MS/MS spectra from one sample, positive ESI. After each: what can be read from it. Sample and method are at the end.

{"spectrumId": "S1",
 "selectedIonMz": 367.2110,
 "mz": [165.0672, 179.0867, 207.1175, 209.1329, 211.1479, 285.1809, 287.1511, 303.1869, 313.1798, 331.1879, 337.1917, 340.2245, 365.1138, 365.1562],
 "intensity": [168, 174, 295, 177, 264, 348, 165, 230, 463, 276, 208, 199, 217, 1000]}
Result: Tentative composition C20H31O6+. Some main peaks are unassigned, so the spectrum may be mixed. RT 1.1 min.

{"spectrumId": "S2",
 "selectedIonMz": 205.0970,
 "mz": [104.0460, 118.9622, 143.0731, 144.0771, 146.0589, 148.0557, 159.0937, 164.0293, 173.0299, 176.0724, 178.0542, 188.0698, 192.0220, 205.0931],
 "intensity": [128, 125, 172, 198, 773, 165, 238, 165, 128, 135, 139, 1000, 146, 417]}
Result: Peaks explained: 188.0698 C11H10NO2+, 146.0589 C9H8NO+. Ion C11H13N2O2+, likely [M+H]+ of C11H12N2O2; structure open. RT 1.1 min.
Chance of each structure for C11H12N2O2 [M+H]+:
  22% Tryptophan, NC(Cc1c[nH]c2ccccc12)C(=O)O
  78% other

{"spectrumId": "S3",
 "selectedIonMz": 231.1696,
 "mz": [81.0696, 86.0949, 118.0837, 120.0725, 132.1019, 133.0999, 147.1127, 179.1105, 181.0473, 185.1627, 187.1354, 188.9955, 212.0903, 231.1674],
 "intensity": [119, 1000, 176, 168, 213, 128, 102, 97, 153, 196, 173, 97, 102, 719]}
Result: Mass differences fit CH2O2 to 185.1627. By mass alone: 147.1127 C6H15N2O2+, 132.1019 C6H14NO2+, 81.0696 C6H9+. RT 1.1 min.

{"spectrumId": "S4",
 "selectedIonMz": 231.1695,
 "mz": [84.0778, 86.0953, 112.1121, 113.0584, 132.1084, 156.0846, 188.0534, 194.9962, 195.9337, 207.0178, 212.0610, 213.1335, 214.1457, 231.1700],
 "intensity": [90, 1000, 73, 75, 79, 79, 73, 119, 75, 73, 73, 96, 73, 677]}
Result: Tentatively H-Ile-Val-OH, CCC(C)C(N)C(=O)NC(C(=O)O)C(C)C or a related isomer (C11H22N2O3, [M+H]+). Likely class: Carboxylic acids and derivatives. A better scan would help confirm this. RT 1.1 min.
Chance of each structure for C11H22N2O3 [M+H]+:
  47% H-Ile-Val-OH, CCC(C)C(N)C(=O)NC(C(=O)O)C(C)C
  6% Leucylvaline, CC(C)CC(N)C(=O)NC(C(=O)O)C(C)C
  47% other

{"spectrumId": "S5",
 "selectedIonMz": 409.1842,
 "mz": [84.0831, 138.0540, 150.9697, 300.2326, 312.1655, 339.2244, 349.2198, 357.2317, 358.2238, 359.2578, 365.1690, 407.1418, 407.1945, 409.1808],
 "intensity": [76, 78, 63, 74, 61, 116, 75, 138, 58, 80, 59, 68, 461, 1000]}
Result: By mass alone: 138.0540 C7H8NO2+. RT 1.1 min.

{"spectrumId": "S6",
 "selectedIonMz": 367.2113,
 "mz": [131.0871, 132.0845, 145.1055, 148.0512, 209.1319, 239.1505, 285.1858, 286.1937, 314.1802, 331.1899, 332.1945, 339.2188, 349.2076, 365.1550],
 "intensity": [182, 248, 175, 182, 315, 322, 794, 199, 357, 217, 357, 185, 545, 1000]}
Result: Tentative composition C20H31O6+. Some main peaks are unassigned, so the spectrum may be mixed. RT 1.1 min.

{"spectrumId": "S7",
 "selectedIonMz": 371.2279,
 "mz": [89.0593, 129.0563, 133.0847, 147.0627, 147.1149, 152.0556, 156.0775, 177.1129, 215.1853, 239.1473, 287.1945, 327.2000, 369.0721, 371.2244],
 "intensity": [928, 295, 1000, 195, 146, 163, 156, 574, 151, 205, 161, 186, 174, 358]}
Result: Tentative composition C16H35O9+. A better scan would help confirm this. RT 1.1 min.

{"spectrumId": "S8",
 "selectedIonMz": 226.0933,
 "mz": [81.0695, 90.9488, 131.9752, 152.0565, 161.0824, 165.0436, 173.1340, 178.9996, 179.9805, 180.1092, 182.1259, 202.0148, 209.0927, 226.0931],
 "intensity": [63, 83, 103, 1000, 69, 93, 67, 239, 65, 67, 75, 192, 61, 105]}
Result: Tentatively Acyclovir, Nc1nc(O)c2ncn(COCCO)c2n1 or a related isomer (C8H11N5O3, [M+H]+). Likely class: Imidazopyrimidines. RT 1.1 min.
Chance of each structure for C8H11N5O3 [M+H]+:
  33% Acyclovir, Nc1nc(O)c2ncn(COCCO)c2n1
  4% 2-amino-7-(2-hydroxyethoxymethyl)-1H-purin-6-one, Nc1nc2ncn(COCCO)c2c(=O)[nH]1
  63% other

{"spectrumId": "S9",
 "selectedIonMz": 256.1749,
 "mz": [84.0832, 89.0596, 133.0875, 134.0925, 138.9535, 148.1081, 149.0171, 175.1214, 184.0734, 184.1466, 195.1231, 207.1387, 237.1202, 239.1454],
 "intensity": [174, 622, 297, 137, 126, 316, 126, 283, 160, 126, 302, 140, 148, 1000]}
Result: Unassigned. RT 1.0 min.

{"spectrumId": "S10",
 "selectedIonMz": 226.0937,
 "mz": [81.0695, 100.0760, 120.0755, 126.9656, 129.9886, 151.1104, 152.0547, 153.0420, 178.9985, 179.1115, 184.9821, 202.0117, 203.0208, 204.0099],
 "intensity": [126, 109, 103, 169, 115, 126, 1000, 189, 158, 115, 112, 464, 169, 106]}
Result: Tentative composition C8H12N5O3+. Some main peaks are unassigned, so the spectrum may be mixed. RT 1.1 min.

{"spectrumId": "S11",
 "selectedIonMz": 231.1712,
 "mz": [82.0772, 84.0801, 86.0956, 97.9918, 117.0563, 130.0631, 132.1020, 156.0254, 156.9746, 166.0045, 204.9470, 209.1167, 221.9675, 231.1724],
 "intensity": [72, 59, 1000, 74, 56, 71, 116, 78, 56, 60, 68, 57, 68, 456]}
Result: Tentatively H-Ile-Val-OH, CCC(C)C(N)C(=O)NC(C(=O)O)C(C)C or a related isomer (C11H22N2O3, [M+H]+). Likely class: Carboxylic acids and derivatives. A better scan would help confirm this. RT 1.1 min.
Chance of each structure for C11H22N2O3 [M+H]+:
  47% H-Ile-Val-OH, CCC(C)C(N)C(=O)NC(C(=O)O)C(C)C
  6% Leucylvaline, CC(C)CC(N)C(=O)NC(C(=O)O)C(C)C
  47% other

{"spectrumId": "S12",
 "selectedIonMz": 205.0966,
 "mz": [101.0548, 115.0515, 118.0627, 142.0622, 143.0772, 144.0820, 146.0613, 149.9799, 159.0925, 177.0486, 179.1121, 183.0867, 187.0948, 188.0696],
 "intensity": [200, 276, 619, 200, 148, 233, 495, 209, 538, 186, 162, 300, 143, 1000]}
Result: Ion C11H13N2O2+, likely [M+H]+ of C11H12N2O2; structure open. RT 1.1 min.

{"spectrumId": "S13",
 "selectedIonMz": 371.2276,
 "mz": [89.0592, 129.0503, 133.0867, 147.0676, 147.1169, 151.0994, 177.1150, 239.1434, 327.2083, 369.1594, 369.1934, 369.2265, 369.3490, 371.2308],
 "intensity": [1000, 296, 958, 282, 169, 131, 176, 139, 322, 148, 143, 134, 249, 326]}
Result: Peaks explained: 147.1169 C11H15+, 89.0592 C4H9O2+. Tentative composition C16H35O9+. Some main peaks are unassigned, so the spectrum may be mixed. RT 1.2 min.

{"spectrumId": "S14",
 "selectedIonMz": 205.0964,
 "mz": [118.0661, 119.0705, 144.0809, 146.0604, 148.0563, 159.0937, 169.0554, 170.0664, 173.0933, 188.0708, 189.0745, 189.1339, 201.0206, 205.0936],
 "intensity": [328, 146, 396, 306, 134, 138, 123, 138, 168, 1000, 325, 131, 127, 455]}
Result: The ion is C11H13N2O2+. A better scan would help confirm this. RT 1.0 min.

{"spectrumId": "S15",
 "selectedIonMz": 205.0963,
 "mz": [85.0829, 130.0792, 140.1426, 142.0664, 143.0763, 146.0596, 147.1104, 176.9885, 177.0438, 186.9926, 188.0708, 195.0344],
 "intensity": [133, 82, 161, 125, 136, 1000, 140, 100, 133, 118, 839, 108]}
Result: Likely Tryptophan, NC(Cc1c[nH]c2ccccc12)C(=O)O (C11H12N2O2, [M+H]+). Likely class: Indoles and derivatives. A better scan would help confirm this. RT 1.0 min.
Chance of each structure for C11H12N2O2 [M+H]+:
  75% Tryptophan, NC(Cc1c[nH]c2ccccc12)C(=O)O
  25% other

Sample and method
Source: Homo sapiens
Acquired on: maXis
Study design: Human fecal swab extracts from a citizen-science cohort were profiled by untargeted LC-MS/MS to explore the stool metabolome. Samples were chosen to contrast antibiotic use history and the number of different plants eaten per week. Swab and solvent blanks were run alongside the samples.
Extract: 90% ethanol
Material: feces (swab extract)
Title: AMG 500 09202016
